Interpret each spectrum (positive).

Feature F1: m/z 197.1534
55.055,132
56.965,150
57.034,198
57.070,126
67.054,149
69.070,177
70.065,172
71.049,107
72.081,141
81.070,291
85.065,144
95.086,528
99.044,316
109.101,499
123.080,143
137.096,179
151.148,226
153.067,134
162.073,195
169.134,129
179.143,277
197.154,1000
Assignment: Neutral losses: H2O to 179.143, CH2O2 to 151.148. Small ions: 169.134 C9H17N2O+, 151.148 C11H19+, 109.101 C8H13+, 95.086 C7H11+, 81.070 C6H9+, 69.070 C5H9+, 67.054 C5H7+, 57.070 C4H9+, 57.034 C3H5O+, 55.055 C4H7+. No confident formula. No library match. Eluted at 4.0 min.

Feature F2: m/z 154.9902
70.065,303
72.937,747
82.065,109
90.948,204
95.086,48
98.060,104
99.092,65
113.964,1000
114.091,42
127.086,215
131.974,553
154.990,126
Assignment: Reads as iron adduct ion (FeC4H7N2O+). (p = 0.95). Eluted at 4.0 min.

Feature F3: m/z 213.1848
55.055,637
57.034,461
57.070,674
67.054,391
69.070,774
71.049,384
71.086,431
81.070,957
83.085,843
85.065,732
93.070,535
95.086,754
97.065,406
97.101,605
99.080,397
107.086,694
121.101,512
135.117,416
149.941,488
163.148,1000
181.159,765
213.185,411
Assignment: Neutral losses: CH4O to 181.159. Small ions: 97.101 C7H13+, 95.086 C7H11+, 83.085 C6H11+, 81.070 C6H9+, 71.086 C5H11+, 69.070 C5H9+, 67.054 C5H7+, 57.070 C4H9+, 57.034 C3H5O+, 55.055 C4H7+. No confident formula. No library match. Eluted at 4.0 min.

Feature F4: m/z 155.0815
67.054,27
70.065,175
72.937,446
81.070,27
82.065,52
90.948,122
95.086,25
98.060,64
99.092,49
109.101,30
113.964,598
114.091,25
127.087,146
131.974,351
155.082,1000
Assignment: The ion is C7H11N2O2+. Much of the strong signal is not assigned to this ion. Eluted at 4.0 min.

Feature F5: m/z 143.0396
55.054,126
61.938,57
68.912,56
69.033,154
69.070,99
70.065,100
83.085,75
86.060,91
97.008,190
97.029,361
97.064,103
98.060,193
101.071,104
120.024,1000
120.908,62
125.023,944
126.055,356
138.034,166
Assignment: Small ions: 70.065 C4H8N+, 69.070 C5H9+. No confident formula. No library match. Eluted at 4.0 min.

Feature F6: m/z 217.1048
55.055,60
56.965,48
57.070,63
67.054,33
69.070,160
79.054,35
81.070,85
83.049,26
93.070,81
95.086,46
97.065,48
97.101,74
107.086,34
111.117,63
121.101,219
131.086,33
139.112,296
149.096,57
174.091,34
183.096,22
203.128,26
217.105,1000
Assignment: Small ions: 131.086 C10H11+, 107.086 C8H11+, 93.070 C7H9+, 81.070 C6H9+, 79.054 C6H7+, 67.054 C5H7+, 57.070 C4H9+, 55.055 C4H7+. No confident formula. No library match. Eluted at 4.1 min.

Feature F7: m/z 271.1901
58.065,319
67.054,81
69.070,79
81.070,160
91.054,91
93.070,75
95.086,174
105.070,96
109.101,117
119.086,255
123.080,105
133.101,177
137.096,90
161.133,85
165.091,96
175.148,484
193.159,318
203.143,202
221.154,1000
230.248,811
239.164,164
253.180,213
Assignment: C15H27O4+; most likely C15H26O4 as [M+H]+. No structure assigned. (p = 0.90). Eluted at 4.1 min.
Peaks: 253.180: C15H25O3+ loss of H2O | 239.164: C14H23O3+ loss of CH4O | 221.154: C14H21O2+ loss of CH6O2 | 203.143: C14H19O+ loss of CH8O3 | 193.159: C13H21O+ loss of C2H6O3 | 175.148: C13H19+ loss of C2H8O4 | 161.133: C12H17+ | 137.096: C9H13O+ | 133.101: C10H13+ | 123.080: C8H11O+ | 119.086: C9H11+ | 109.101: C8H13+ | 105.070: C8H9+ | 95.086: C7H11+ | 93.070: C7H9+ | 91.054: C7H7+ | 81.070: C6H9+ | 69.070: C5H9+ | 67.054: C5H7+

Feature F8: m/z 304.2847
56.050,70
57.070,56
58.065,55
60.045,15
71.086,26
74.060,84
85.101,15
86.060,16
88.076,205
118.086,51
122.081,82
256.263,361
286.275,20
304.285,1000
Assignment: [M+H]+ of C17H37NO3; a weak lead is N,N-bis(2-hydroxyethyl)tridecan-1-amine oxide, CCCCCCCCCCCCC[N+]([O-])(CCO)CCO or something close to it. Class: Organonitrogen compounds. (p = 0.55). Eluted at 4.1 min.
Peaks: 304.285: C17H38NO3+ precursor | 286.275: C17H36NO2+ loss of H2O | 256.263: C16H34NO+ loss of CH4O2 | 122.081: C4H12NO3+ | 118.086: C5H12NO2+ | 88.076: C4H10NO+ | 86.060: C4H8NO+ | 85.101: C6H13+ | 74.060: C3H8NO+ | 71.086: C5H11+ | 60.045: C2H6NO+ | 58.065: C3H8N+ | 57.070: C4H9+ | 56.050: C3H6N+
Structure candidates for C17H37NO3 [M+H]+, most likely first: N,N-bis(2-hydroxyethyl)tridecan-1-amine oxide, CCCCCCCCCCCCC[N+]([O-])(CCO)CCO 0.55 | something else 0.45

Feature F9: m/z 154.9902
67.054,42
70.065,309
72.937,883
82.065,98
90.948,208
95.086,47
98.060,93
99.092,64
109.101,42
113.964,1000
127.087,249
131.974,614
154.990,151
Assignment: Reads as iron adduct ion (FeC4H7N2O+). (p = 0.95). Eluted at 4.1 min.

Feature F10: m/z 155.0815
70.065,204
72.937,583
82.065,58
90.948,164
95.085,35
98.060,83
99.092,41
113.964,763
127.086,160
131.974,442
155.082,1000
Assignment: The ion is C7H11N2O2+. Much of the strong signal is not assigned to this ion. Eluted at 4.1 min.

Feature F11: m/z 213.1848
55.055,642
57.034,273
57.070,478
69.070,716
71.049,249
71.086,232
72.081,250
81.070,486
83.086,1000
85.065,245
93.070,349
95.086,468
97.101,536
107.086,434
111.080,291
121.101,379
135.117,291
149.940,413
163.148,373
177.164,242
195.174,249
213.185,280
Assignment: Neutral losses: H2O to 195.174, 2 H2O to 177.164. Small ions: 97.101 C7H13+, 95.086 C7H11+, 83.086 C6H11+, 81.070 C6H9+, 71.086 C5H11+, 69.070 C5H9+, 57.070 C4H9+, 57.034 C3H5O+, 55.055 C4H7+. No confident formula. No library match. Eluted at 4.1 min.

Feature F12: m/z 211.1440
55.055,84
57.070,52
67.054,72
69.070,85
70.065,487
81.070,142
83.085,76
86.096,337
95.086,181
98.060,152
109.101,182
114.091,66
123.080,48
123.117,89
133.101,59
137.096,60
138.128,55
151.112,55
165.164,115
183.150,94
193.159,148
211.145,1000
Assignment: [M+H]+ of C11H18N2O2; probably Cyclo(proline-leucine), CC(C)CC1NC(=O)C2CCCN2C1=O or a near isomer. Class: Carboxylic acids and derivatives. (p = 0.82). Eluted at 4.2 min.
Peaks: 211.145: C11H19N2O2+ precursor | 183.150: C10H19N2O+ loss of CO | 151.112: C10H15O+ loss of CH4N2O | 138.128: C9H16N+ loss of C2H3NO2 | 137.096: C9H13O+ loss of C2H6N2O | 133.101: C10H13+ loss of CH6N2O2 | 123.117: C9H15+ loss of C2H4N2O2 | 123.080: C8H11O+ loss of C3H8N2O | 114.091: C6H12NO+ loss of C5H7NO | 109.101: C8H13+ | 98.060: C5H8NO+ | 95.086: C7H11+ | 86.096: C5H12N+ | 83.085: C6H11+ | 81.070: C6H9+ | 70.065: C4H8N+ | 69.070: C5H9+ | 67.054: C5H7+ | 57.070: C4H9+ | 55.055: C4H7+
Structure candidates for C11H18N2O2 [M+H]+, most likely first: Cyclo(proline-leucine), CC(C)CC1NC(=O)C2CCCN2C1=O 0.48 | something else 0.52

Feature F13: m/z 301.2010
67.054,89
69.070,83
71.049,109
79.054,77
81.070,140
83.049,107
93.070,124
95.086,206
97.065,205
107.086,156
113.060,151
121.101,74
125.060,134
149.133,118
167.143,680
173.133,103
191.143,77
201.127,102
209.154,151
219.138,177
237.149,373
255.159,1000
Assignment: C16H29O5+; most likely C16H28O5 as [M+H]+. No structure assigned. (p = 0.87). Eluted at 4.2 min.
Peaks: 255.159: C14H23O4+ loss of C2H6O | 237.149: C14H21O3+ loss of C2H8O2 | 219.138: C14H19O2+ loss of C2H10O3 | 209.154: C13H21O2+ loss of C3H8O3 | 201.127: C14H17O+ | 191.143: C13H19O+ | 173.133: C13H17+ | 167.143: C11H19O+ | 149.133: C11H17+ | 125.060: C7H9O2+ | 121.101: C9H13+ | 113.060: C6H9O2+ | 107.086: C8H11+ | 97.065: C6H9O+ | 95.086: C7H11+ | 93.070: C7H9+ | 83.049: C5H7O+ | 81.070: C6H9+ | 79.054: C6H7+ | 71.049: C4H7O+ | 69.070: C5H9+ | 67.054: C5H7+

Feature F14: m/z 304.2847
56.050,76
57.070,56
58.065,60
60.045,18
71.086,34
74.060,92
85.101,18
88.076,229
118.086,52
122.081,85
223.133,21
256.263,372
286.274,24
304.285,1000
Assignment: [M+H]+ of C17H37NO3; a weak lead is N,N-bis(2-hydroxyethyl)tridecan-1-amine oxide, CCCCCCCCCCCCC[N+]([O-])(CCO)CCO or something close to it. Class: Organonitrogen compounds. (p = 0.56). Eluted at 4.2 min.
Peaks: 304.285: C17H38NO3+ precursor | 286.274: C17H36NO2+ loss of H2O | 256.263: C16H34NO+ loss of CH4O2 | 122.081: C4H12NO3+ | 118.086: C5H12NO2+ | 88.076: C4H10NO+ | 85.101: C6H13+ | 74.060: C3H8NO+ | 71.086: C5H11+ | 60.045: C2H6NO+ | 58.065: C3H8N+ | 57.070: C4H9+ | 56.050: C3H6N+
Structure candidates for C17H37NO3 [M+H]+, most likely first: N,N-bis(2-hydroxyethyl)tridecan-1-amine oxide, CCCCCCCCCCCCC[N+]([O-])(CCO)CCO 0.56 | something else 0.44

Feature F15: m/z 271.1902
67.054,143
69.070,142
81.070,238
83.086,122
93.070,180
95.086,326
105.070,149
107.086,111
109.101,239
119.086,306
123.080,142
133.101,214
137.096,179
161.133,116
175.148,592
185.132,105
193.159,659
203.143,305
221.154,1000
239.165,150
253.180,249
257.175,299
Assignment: Tentatively the lipid FA 14:2;O2 methyl ester (C15H26O4, [M+H]+). (p = 0.53). Eluted at 4.2 min.
Peaks: 257.175: C14H25O4+ loss of CH2 | 253.180: C15H25O3+ loss of H2O | 239.165: C14H23O3+ loss of CH4O | 221.154: C14H21O2+ loss of CH6O2 | 203.143: C14H19O+ loss of CH8O3 | 193.159: C13H21O+ loss of C2H6O3 | 185.132: C14H17+ loss of CH10O4 | 175.148: C13H19+ loss of C2H8O4 | 161.133: C12H17+ | 137.096: C9H13O+ | 133.101: C10H13+ | 123.080: C8H11O+ | 119.086: C9H11+ | 109.101: C8H13+ | 107.086: C8H11+ | 105.070: C8H9+ | 95.086: C7H11+ | 93.070: C7H9+ | 83.086: C6H11+ | 81.070: C6H9+ | 69.070: C5H9+ | 67.054: C5H7+

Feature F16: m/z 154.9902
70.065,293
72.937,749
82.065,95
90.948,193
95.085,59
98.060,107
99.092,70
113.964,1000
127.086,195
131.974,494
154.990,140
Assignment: Reads as iron adduct ion (FeC4H7N2O+). (p = 0.95). Eluted at 4.2 min.

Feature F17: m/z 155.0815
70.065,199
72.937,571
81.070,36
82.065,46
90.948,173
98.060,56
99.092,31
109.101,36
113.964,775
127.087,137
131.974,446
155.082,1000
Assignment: The ion is C7H11N2O2+. Much of the strong signal is not assigned to this ion. Eluted at 4.2 min.

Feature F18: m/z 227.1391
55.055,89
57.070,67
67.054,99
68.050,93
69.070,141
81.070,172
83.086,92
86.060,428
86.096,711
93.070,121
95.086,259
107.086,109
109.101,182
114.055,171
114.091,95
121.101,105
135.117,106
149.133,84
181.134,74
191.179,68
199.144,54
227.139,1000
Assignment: [M+H]+ of C11H18N2O3; a weak lead is cyclo(L-Leu-L-4-Hyp), CC(C)CC1NC(=O)C2CC(O)CN2C1=O or something close to it. Class: Carboxylic acids and derivatives. (p = 0.51). Eluted at 4.2 min.
Peaks: 227.139: C11H19N2O3+ precursor | 199.144: C10H19N2O2+ loss of CO | 181.134: C10H17N2O+ loss of CH2O2 | 135.117: C10H15+ loss of CH4N2O3 | 121.101: C9H13+ | 114.091: C6H12NO+ | 114.055: C5H8NO2+ | 109.101: C8H13+ | 107.086: C8H11+ | 95.086: C7H11+ | 93.070: C7H9+ | 86.096: C5H12N+ | 86.060: C4H8NO+ | 83.086: C6H11+ | 81.070: C6H9+ | 69.070: C5H9+ | 68.050: C4H6N+ | 67.054: C5H7+ | 57.070: C4H9+ | 55.055: C4H7+
Structure candidates for C11H18N2O3 [M+H]+, most likely first: cyclo(L-Leu-L-4-Hyp), CC(C)CC1NC(=O)C2CC(O)CN2C1=O 0.10 | CC(C)CC1NC(=O)C2C(O)CCN2C1=O 0.06 | CCC(C)C1NC(=O)C2CC(O)CN2C1=O 0.05 | CCC(C)C1NC(=O)C2C(O)CCN2C1=O 0.05 | something else 0.74

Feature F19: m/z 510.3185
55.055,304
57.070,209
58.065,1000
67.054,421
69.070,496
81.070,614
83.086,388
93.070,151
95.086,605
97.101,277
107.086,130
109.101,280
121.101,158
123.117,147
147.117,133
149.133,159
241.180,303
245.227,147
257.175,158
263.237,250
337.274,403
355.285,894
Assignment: Small ions: 149.133 C11H17+, 147.117 C11H15+, 123.117 C9H15+, 121.101 C9H13+, 109.101 C8H13+, 107.086 C8H11+, 97.101 C7H13+, 95.086 C7H11+, 93.070 C7H9+, 83.086 C6H11+, 81.070 C6H9+, 69.070 C5H9+, 67.054 C5H7+, 58.065 C3H8N+, 57.070 C4H9+, 55.055 C4H7+. Tentative formulas, best first: C24H49NO8P+ (100% of fragment height). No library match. Eluted at 4.2 min.

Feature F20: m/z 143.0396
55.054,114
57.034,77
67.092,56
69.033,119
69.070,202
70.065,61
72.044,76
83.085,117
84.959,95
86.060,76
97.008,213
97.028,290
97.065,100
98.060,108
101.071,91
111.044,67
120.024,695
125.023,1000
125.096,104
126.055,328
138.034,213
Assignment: Small ions: 72.044 C3H6NO+, 70.065 C4H8N+, 69.070 C5H9+. No confident formula. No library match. Eluted at 4.2 min.

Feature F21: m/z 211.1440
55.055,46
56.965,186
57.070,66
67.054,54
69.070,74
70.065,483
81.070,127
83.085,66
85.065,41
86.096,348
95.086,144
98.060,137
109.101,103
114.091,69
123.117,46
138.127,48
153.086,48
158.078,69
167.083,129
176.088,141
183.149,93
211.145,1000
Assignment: [M+H]+ of C11H18N2O2; probably Cyclo(proline-leucine), CC(C)CC1NC(=O)C2CCCN2C1=O or a near isomer. Class: Carboxylic acids and derivatives. (p = 0.82). Eluted at 4.3 min.
Peaks: 211.145: C11H19N2O2+ precursor | 183.149: C10H19N2O+ loss of CO | 138.127: C9H16N+ loss of C2H3NO2 | 123.117: C9H15+ loss of C2H4N2O2 | 114.091: C6H12NO+ loss of C5H7NO | 109.101: C8H13+ | 98.060: C5H8NO+ | 95.086: C7H11+ | 86.096: C5H12N+ | 85.065: C5H9O+ | 83.085: C6H11+ | 81.070: C6H9+ | 70.065: C4H8N+ | 69.070: C5H9+ | 67.054: C5H7+ | 57.070: C4H9+ | 55.055: C4H7+
Structure candidates for C11H18N2O2 [M+H]+, most likely first: Cyclo(proline-leucine), CC(C)CC1NC(=O)C2CCCN2C1=O 0.48 | something else 0.52

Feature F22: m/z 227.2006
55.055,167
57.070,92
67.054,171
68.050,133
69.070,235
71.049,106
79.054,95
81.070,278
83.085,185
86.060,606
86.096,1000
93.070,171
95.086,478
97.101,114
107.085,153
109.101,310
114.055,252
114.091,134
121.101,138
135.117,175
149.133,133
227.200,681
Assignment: Small ions: 109.101 C8H13+, 97.101 C7H13+, 95.086 C7H11+, 83.085 C6H11+, 81.070 C6H9+, 69.070 C5H9+, 67.054 C5H7+, 57.070 C4H9+, 55.055 C4H7+. No confident formula. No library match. Eluted at 4.3 min.

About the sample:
Source given for the study: community of bacterial strains
Mass spectrometer: Q Exactive Plus
Run details: method: Q Exactive Plus, C18, positive mode; medium: marine broth; material: bacterial culture ethyl acetate extract; extract: ethyl acetate; setting: sponge outer cup
Project: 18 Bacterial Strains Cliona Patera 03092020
Tags: bacteria, marine, cliona patera
Accession: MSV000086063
